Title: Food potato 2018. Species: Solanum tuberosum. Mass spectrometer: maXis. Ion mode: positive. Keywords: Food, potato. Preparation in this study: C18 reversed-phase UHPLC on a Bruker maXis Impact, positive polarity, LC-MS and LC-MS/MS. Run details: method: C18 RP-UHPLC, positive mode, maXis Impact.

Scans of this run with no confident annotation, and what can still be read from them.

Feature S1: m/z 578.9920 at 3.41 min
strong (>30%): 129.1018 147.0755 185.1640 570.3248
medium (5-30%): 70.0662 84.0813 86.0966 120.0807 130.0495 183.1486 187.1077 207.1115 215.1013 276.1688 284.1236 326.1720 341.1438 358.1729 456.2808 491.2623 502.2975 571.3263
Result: Fragments with one fitting formula: 130.0495 C5H8NO3+, 120.0807 C8H10N+, 86.0966 C5H12N+, 84.0813 C5H10N+, 70.0662 C4H8N+.

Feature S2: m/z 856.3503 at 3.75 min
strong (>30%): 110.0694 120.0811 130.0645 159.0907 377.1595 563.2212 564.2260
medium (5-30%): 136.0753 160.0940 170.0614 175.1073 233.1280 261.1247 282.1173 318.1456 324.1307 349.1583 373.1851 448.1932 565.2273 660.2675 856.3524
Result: Fragments with one fitting formula: 120.0811 C8H10N+.

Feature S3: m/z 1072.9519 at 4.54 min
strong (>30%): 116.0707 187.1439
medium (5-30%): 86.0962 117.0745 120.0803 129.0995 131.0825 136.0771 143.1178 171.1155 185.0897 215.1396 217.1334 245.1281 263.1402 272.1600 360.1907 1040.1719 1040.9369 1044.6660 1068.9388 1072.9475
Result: Fragments with one fitting formula: 116.0707 C5H10NO2+, 86.0962 C5H12N+.

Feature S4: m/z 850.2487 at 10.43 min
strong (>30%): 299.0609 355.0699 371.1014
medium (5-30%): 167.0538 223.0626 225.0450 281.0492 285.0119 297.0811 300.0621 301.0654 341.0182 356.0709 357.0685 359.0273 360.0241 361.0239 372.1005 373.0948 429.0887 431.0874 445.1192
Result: Reads as siloxane background ion. (p = 0.95)
